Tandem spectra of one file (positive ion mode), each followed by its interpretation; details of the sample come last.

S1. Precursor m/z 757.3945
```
* 57.0710 <7> <C4H9+>
* 71.0865 <8> <C5H11+>
* 73.0658 <5> <C4H9O+>
* 83.0863 <5> <C6H11+>
* 85.1020 <7> <C6H13+>
* 107.0495 <5> <C7H7O+>
* 117.0547 <5> <C5H9O3+>
* 133.0656 <6> <C9H9O+>
* 135.0808 <100> <C9H11O+>
* 136.0843 <8>
* 147.0811 <4> <C10H11O+>
* 173.0963 <33> <C12H13O+>
* 184.0736 <5>
* 191.1069 <15> <C12H15O2+>
* 209.1176 <19> <C12H17O3+>
* 233.1172 <9> <C14H17O3+>
* 325.1803 <15> <C21H25O3+>
* 367.3203 <15> <C23H43O3+>
* 368.3236 <6>
* 405.0568 <11>
* 457.2370 <15> <C30H33O4+>
* 458.2401 <5>
```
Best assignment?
Ion C45H57O10+, likely [M+H]+ of C45H56O10; structure open. Confidence 0.76. Observed at 779 s.

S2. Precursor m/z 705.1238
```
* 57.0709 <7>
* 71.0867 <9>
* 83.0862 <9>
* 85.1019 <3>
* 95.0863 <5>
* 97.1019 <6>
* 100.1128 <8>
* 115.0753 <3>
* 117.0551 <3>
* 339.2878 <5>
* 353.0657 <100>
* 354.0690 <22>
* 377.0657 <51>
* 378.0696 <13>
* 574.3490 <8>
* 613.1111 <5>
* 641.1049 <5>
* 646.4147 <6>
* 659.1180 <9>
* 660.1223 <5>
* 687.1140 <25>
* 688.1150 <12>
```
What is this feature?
Possibly a dimer of the ion at 353.0657. Precursor loses H2O to 687.1140. Formula candidates: C24H28F3N2O19+ (score 1.00, explains 76%). The first would be C24H27F3N2O19 as [M+H]+. If C24H28F3N2O19+: fragment formulas: 687.1140 C24H26F3N2O18+, 660.1223 C23H28F2NO19+, 659.1180 C23H26F3N2O17+, 100.1128 C6H14N+, 97.1019 C7H13+, 95.0863 C7H11+, 83.0862 C6H11+, 71.0867 C5H11+, 57.0709 C4H9+. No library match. Observed at 780 s.

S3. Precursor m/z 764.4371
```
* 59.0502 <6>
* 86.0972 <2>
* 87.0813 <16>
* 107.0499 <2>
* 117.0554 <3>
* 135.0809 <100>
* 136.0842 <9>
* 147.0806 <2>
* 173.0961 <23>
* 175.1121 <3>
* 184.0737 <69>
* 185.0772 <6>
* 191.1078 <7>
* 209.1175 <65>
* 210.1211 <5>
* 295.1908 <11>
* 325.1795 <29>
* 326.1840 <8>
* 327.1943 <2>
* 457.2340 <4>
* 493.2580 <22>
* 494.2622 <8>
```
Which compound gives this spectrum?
Small ions: 135.0809 C9H11O+, 87.0813 C5H11O+. No formula scored well. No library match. Observed at 781 s.

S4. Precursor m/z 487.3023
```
* 59.0614 <4>
* 60.0566 <5>
* 73.0293 <6> <C3H5O2+>
* 89.0606 <9>
* 100.1129 <10>
* 101.0604 <5> <C5H9O2+>
* 105.0705 <4>
* 113.0211 <6> <C3H6NaO3+>
* 115.0757 <8> <C6H11O2+>
* 117.0548 <7> <C5H9O3+>
* 133.0865 <7>
* 135.0809 <5> <C9H11O+>
* 149.1326 <4>
* 154.0504 <4>
* 158.0815 <5>
* 159.1169 <6> <C12H15+>
* 201.1637 <4>
* 339.2675 <6>
* 397.2713 <100> <C24H38NaO3+ loss of C3H6O3>
* 398.2749 <30>
* 414.2994 <6>
* 487.3047 <20> <precursor>
```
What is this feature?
Best ion formula, uncertain: C27H44NaO6+. Confidence 0.60. Observed at 787 s.

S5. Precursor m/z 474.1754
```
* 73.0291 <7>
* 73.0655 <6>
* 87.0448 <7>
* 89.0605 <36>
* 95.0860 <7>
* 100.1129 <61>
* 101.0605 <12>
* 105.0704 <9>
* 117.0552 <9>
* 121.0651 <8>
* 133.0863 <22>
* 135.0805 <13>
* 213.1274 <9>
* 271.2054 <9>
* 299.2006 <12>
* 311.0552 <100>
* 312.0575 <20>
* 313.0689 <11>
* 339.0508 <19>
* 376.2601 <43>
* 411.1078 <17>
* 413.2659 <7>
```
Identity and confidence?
Small ions: 133.0863 C6H13O3+, 121.0651 C8H9O+, 117.0552 C5H9O3+, 105.0704 C8H9+, 101.0605 C5H9O2+, 100.1129 C6H14N+, 95.0860 C7H11+, 89.0605 C4H9O2+, 87.0448 C4H7O2+, 73.0655 C4H9O+, 73.0291 C3H5O2+. No formula scored well. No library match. Observed at 787 s.

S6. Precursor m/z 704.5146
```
* 57.0710 <24> <C4H9+>
* 69.0709 <7> <C5H9+>
* 71.0866 <32> <C5H11+>
* 73.0658 <12> <C4H9O+>
* 81.0707 <7> <C6H9+>
* 83.0864 <17> <C6H11+>
* 85.1020 <32> <C6H13+>
* 87.0451 <11> <C4H7O2+>
* 89.0605 <100> <C4H9O2+>
* 95.0862 <7> <C7H11+>
* 97.1019 <10> <C7H13+>
* 109.1016 <7> <C8H13+>
* 115.0754 <3>
* 117.0914 <7> <C6H13O2+>
* 133.0863 <32> <C6H13O3+>
* 135.0803 <6> <C9H11O+>
* 173.0958 <5> <C12H13O+>
* 177.1120 <9> <C8H17O4+>
* 313.2734 <10> <C19H37O3+>
* 339.2888 <19> <C21H39O3+>
* 340.2933 <7>
* 353.0653 <7>
```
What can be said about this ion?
Tentatively CCCCCCCCCCOCCOCCOCCOCCOCCOCCOCCOCCOCCOCCOCCOCCO or a related isomer (C34H70O13, [M+NH4]+). Likely class: Organooxygen compounds. Confidence 0.54. Observed at 788 s.
Structure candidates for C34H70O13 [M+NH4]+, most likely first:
  CCCCCCCCCCOCCOCCOCCOCCOCCOCCOCCOCCOCCOCCOCCOCCO: 54%
  other: 46%

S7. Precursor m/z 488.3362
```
* 73.0294 <26> <C3H5O2+>
* 73.0659 <31> <C4H9O+>
* 76.0403 <57> <C2H6NO2+>
* 89.0607 <36>
* 101.0604 <28> <C5H9O2+>
* 115.0757 <44> <C6H11O2+>
* 119.0859 <25> <C9H11+>
* 127.0760 <26> <C7H11O2+>
* 133.0865 <29>
* 135.0808 <28> <C9H11O+>
* 147.1173 <27> <C11H15+>
* 159.1177 <32> <C12H15+>
* 161.1326 <26> <C12H17+>
* 196.0607 <94> <C9H10NO4+>
* 215.1792 <43> <C16H23+>
* 321.2582 <59> <C24H33+>
* 337.2533 <46> <C24H33O+>
* 339.2681 <79> <C24H35O+>
* 355.2626 <55> <C24H35O2+>
* 414.3001 <100> <C26H40NO3+ loss of C3H6O2>
* 415.3022 <31>
* 427.3217 <48> <C28H43O3+ loss of CH3NO2>
```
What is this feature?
Best ion formula, uncertain: C29H46NO5+. Confidence 0.79. Observed at 795 s.

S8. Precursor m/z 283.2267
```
* 67.0552 <14> <C5H7+>
* 69.0709 <26> <C5H9+>
* 71.0866 <12> <C5H11+>
* 81.0708 <56> <C6H9+>
* 83.0864 <24> <C6H11+>
* 85.0656 <29> <C5H9O+>
* 89.0605 <16>
* 93.0706 <19> <C7H9+>
* 95.0863 <100> <C7H11+>
* 97.1020 <20> <C7H13+>
* 107.0862 <28> <C8H11+>
* 109.1017 <78> <C8H13+>
* 121.1017 <39> <C9H13+>
* 123.1173 <71> <C9H15+>
* 135.0807 <12> <C9H11O+>
* 135.1172 <53> <C10H15+>
* 141.1275 <11> <C9H17O+>
* 149.1327 <63> <C11H17+>
* 163.1482 <29> <C12H19+>
* 193.0865 <12>
* 205.1954 <48> <C15H25+ loss of C2H6O3>
* 223.2058 <23> <C15H27O+ loss of C2H4O2>
```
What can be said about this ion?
Ion C17H31O3+, likely [M+H]+ of C17H30O3; structure open. Confidence 0.85. Observed at 795 s.

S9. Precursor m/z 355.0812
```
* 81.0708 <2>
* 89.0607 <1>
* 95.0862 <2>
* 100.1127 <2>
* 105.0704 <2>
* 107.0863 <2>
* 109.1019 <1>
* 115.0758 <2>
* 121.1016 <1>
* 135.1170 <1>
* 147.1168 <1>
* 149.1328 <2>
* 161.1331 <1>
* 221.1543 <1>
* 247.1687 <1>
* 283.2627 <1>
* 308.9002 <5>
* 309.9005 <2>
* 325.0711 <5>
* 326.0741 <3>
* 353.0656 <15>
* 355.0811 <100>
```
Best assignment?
Best ion formula, uncertain: C19H15O7+. Observed at 796 s.

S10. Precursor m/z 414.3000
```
* 73.0294 <13> <C3H5O2+>
* 76.0403 <6> <C2H6NO2+>
* 89.0606 <21>
* 100.1129 <9> <C6H14N+>
* 105.0705 <17> <C8H9+>
* 109.1016 <7> <C8H13+>
* 133.0861 <11>
* 165.0548 <100> <C9H9O3+>
* 166.0580 <11>
* 211.1124 <8> <C15H15O+>
* 213.1273 <7> <C15H17O+>
* 215.0682 <15>
* 223.0943 <13>
* 233.0809 <33>
* 234.0849 <6>
* 239.1066 <7>
* 313.0611 <9>
* 321.2585 <9> <C24H33+ loss of C2H7NO3>
* 339.2684 <11> <C24H35O+ loss of C2H5NO2>
* 355.2634 <8> <C24H35O2+ loss of C2H5NO>
* 375.0473 <21>
* 414.3017 <9> <precursor>
```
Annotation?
Best ion formula, uncertain: C26H40NO3+. May be an in-source fragment. Confidence 0.88. Observed at 796 s.

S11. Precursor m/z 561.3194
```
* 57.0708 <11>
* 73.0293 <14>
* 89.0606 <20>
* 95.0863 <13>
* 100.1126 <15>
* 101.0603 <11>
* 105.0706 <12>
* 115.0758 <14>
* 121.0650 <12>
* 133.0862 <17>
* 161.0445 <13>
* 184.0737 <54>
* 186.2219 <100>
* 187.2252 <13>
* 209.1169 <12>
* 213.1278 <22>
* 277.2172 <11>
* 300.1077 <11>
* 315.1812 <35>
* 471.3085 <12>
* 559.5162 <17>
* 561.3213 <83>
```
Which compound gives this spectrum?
Small ions: 133.0862 C6H13O3+, 115.0758 C6H11O2+, 105.0706 C8H9+, 101.0603 C5H9O2+, 100.1126 C6H14N+, 95.0863 C7H11+, 89.0606 C4H9O2+, 73.0293 C3H5O2+, 57.0708 C4H9+. No formula scored well. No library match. Observed at 796 s.

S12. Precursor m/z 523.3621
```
* 73.0657 <10> <C4H9O+>
* 88.0402 <42>
* 89.0606 <27>
* 105.0706 <60> <C8H9+>
* 106.0504 <16>
* 135.0810 <14> <C9H11O+>
* 155.0106 <21>
* 184.0735 <16> <C9H12O4+•>
* 227.0835 <34>
* 265.2534 <10> <C18H33O+>
* 319.2429 <13>
* 337.2522 <25>
* 339.2906 <100> <C21H39O3+>
* 340.2947 <19>
* 352.2857 <13>
* 355.2636 <43>
* 356.2662 <13>
* 357.2791 <33> <C24H37O2+>
* 358.2812 <11>
* 414.3006 <16>
* 427.3214 <48> <C28H43O3+ loss of C2H8O4>
* 428.3246 <16>
```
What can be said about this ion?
Ion C30H51O7+, likely [M+H]+ of C30H50O7; structure open. Likely class: Steroids and steroid derivatives. A better scan would help confirm this. Confidence 0.80. Observed at 796 s.

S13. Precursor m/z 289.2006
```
* 59.0502 <3>
* 71.0866 <72> <C5H11+>
* 72.0899 <3>
* 73.0657 <3>
* 81.0708 <2>
* 87.0449 <33> <C4H7O2+>
* 87.0813 <15> <C5H11O+>
* 95.0864 <2>
* 101.0606 <3>
* 105.0706 <14> <C8H9+>
* 106.0740 <3>
* 115.0394 <100> <C5H7O3+>
* 116.0427 <6>
* 133.0501 <5> <C5H9O4+>
* 185.1325 <4>
* 209.1332 <3>
* 212.1201 <7>
* 213.1259 <5>
* 227.1430 <13>
* 228.1471 <6>
* 243.1585 <4>
* 255.1388 <2>
```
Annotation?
Ion C15H29O5+, likely [M+H]+ of C15H28O5; structure open. Confidence 0.72. Observed at 801 s.
Structure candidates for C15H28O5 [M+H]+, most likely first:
  CC(C)(C)COC(=O)CCCC(=O)OCOC(C)(C)C: 15%
  2,3-dihexanoyl-glycerol, CCCCCC(=O)OCC(CO)OC(=O)CCCCC: 7%
  2-(2-ethylhexoxy)ethyl 2-acetyloxypropanoate, CCCCC(CC)COCCOC(=O)C(C)OC(C)=O: 4%
  other: 74%

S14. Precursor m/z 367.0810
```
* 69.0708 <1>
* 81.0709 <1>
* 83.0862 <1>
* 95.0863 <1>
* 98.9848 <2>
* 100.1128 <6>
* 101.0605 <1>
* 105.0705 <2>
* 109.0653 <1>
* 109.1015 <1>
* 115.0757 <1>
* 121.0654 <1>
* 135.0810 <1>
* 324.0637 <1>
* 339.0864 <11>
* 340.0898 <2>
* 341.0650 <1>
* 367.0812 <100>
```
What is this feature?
Best ion formula, uncertain: C20H15O7+. Observed at 803 s.

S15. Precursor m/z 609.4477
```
* 76.0403 <12> <C2H6NO2+>
* 89.0605 <16>
* 100.1128 <30> <C6H14N+>
* 105.0704 <7> <C8H9+>
* 115.0760 <11> <C6H11O2+>
* 132.1023 <23> <C6H14NO2+>
* 173.0967 <7> <C12H13O+>
* 227.1427 <8> <C16H19O+>
* 319.2429 <24> <C24H31+>
* 337.2524 <59>
* 338.2562 <19>
* 339.2673 <9>
* 355.2632 <16>
* 414.3004 <10>
* 427.3192 <7> <C23H43N2O5+>
* 468.3474 <100> <C27H48O6+•>
* 469.3503 <38>
* 486.3593 <11>
* 528.3675 <12> <C32H50NO5+ loss of C2H11NO2>
* 556.3636 <18>
* 574.3724 <14>
* 575.3764 <8>
```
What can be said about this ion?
Ion C34H61N2O7+, likely [M+NH4]+ of C34H57NO7; structure open. Confidence 0.80. Observed at 805 s.
Structure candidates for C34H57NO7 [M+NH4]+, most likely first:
  CCCC(=O)OC1CCC2(C)C(C1)CC(O)C1C2CC(O)C2(C)C(C(C)CCC(=O)NC(CC(C)C)C(=O)O)CCC12 (in silico): 20%
  other: 80%

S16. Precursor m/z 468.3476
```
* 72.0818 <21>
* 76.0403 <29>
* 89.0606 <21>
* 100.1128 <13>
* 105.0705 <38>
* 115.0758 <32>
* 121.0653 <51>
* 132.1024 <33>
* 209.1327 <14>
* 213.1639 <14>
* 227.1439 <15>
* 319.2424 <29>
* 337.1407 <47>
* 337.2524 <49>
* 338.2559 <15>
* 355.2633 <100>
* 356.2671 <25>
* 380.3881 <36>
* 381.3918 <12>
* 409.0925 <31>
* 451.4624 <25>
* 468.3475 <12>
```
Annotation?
Formula candidates: C30H46NO3+ (score 0.52, explains 66%). If C30H46NO3+: peaks explained: 355.2633 C24H35O2+, 337.2524 C24H33O+, 319.2424 C24H31+, 227.1439 C16H19O+, 213.1639 C16H21+, 209.1327 C16H17+, 132.1024 C6H14NO2+, 121.0653 C8H9O+, 115.0758 C6H11O2+, 105.0705 C8H9+, 100.1128 C6H14N+, 76.0403 C2H6NO2+, 72.0818 C4H10N+. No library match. Observed at 806 s.

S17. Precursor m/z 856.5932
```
* 86.0608 <4>
* 105.0704 <11> <C8H9+>
* 135.0808 <28> <C9H11O+>
* 158.0815 <4> <C7H12NO3+>
* 173.0964 <10> <C12H13O+>
* 184.0736 <11> <C9H12O4+•>
* 209.1164 <7>
* 209.1339 <8> <C16H17+>
* 213.1643 <4>
* 227.1429 <8> <C16H19O+>
* 245.1529 <4>
* 319.2419 <24> <C24H31+>
* 320.2446 <4>
* 325.1788 <11>
* 337.2526 <63> <C24H33O+>
* 338.2540 <16>
* 355.2630 <93> <C24H35O2+>
* 356.2653 <25>
* 412.2302 <4> <C28H30NO2+>
* 412.2848 <100> <C26H38NO3+>
* 413.2880 <30>
* 430.2950 <9> <C26H40NO4+>
```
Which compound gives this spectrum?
Tentatively CC(CCC(=O)OC1CCC2(C)C(C1)CC(O)C1C2CC(O)C2(C)C(C(C)CCC(=O)NCC(=O)O)CCC12)C1CCC2C3C(O)CC4CC(O)CCC4(C)C3CC(O)C12C or a related isomer (C50H81NO10, [M+H]+). Likely class: Steroids and steroid derivatives. Confidence 0.52. Observed at 811 s.
Structure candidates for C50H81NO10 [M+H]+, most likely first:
  CC(CCC(=O)OC1CCC2(C)C(C1)CC(O)C1C2CC(O)C2(C)C(C(C)CCC(=O)NCC(=O)O)CCC12)C1CCC2C3C(O)CC4CC(O)CCC4(C)C3CC(O)C12C: 40%
  CC(CCC(=O)NCC(=O)OC1CCC2(C)C(C1)CC(O)C1C2CC(O)C2(C)C(C(C)CCC(=O)O)CCC12)C1CCC2C3C(O)CC4CC(O)CCC4(C)C3CC(O)C12C: 30%
  other: 30%

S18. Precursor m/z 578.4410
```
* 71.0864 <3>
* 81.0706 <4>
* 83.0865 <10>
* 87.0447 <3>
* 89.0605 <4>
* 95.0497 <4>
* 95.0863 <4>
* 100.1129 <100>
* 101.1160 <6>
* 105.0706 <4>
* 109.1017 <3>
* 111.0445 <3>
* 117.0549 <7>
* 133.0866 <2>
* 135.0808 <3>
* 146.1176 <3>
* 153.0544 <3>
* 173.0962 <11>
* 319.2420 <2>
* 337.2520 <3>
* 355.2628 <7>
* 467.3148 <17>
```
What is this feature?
Formula candidates: C34H60NO6+ (score 0.78, explains 79%). If C34H60NO6+: main product ions: 173.0962 C12H13O+, 117.0549 C5H9O3+, 83.0865 C6H11+, 81.0706 C6H9+. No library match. Observed at 819 s.

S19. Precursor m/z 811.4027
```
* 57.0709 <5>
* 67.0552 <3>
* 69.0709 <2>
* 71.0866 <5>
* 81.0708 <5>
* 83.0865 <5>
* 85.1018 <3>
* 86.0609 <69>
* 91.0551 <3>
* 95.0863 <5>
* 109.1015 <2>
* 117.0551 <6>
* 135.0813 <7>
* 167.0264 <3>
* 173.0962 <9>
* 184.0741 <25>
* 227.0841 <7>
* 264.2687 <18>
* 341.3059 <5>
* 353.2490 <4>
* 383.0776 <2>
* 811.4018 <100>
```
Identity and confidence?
Small ions: 135.0813 C9H11O+, 117.0551 C5H9O3+, 95.0863 C7H11+, 86.0609 C4H8NO+, 83.0865 C6H11+, 81.0708 C6H9+. No formula scored well. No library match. Observed at 830 s.

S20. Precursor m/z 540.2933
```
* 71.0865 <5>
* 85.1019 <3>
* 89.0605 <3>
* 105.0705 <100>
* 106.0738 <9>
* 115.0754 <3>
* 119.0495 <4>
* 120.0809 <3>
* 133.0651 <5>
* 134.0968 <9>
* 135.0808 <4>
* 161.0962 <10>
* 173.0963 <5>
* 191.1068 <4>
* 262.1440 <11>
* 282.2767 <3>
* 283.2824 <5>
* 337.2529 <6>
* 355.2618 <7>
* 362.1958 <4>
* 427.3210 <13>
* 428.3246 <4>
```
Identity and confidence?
Small ions: 134.0968 C9H12N+, 105.0705 C8H9+. Formula candidates: C29H43NNaO7+ (score 0.20, explains 87%). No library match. Observed at 832 s.

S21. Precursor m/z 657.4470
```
* 57.0708 <9> <C4H9+>
* 71.0863 <14> <C5H11+>
* 73.0657 <8> <C4H9O+>
* 85.1018 <9> <C6H13+>
* 87.0449 <5> <C4H7O2+>
* 89.0606 <22>
* 100.1128 <13> <C6H14N+>
* 105.0705 <92> <C8H9+>
* 121.0650 <10> <C8H9O+>
* 180.1023 <56> <C10H14NO2+>
* 209.1331 <13> <C16H17+>
* 227.1433 <10> <C16H19O+>
* 227.1796 <5> <C17H23+>
* 262.1439 <13> <C15H20NO3+>
* 319.2428 <31> <C24H31+>
* 320.2445 <11>
* 337.2527 <100> <C24H33O+>
* 338.2549 <26>
* 394.2737 <9> <C26H36NO2+>
* 454.2924 <8>
* 516.3475 <80> <C31H48O6+•>
* 517.3519 <33>
```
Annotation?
Best ion formula, uncertain: C38H61N2O7+. Confidence 0.73. Observed at 835 s.
Structure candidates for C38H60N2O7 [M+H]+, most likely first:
  CC(CCC(=O)N(CC(O)COc1ccc(CC(N)=O)cc1)C(C)C)C1CCC2C3C(O)CC4CC(O)CCC4(C)C3CC(O)C12C: 14%
  other: 86%

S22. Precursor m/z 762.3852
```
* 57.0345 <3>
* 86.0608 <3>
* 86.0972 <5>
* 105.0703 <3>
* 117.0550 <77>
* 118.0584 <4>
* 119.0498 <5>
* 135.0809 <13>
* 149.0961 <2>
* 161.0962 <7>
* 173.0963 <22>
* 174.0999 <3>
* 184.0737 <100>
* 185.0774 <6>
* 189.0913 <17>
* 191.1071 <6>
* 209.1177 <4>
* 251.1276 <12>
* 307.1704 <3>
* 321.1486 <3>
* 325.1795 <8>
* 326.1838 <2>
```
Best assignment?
Small ions: 135.0809 C9H11O+, 117.0550 C5H9O3+. No formula scored well. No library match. Observed at 845 s.

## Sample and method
Species: Fusarium fujikuroi
MS platform: Q Exactive
Study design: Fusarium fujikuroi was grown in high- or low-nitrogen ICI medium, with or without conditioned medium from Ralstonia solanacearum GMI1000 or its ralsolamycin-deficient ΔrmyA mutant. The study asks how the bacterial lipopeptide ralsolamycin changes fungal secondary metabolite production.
Material: culture extract
Treatment: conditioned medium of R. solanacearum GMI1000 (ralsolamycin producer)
Medium: low-nitrogen ICI medium (6 mM NH4NO3)
Project: Fusarium
Tags: Co-Culture 10% ICI 100% ICI
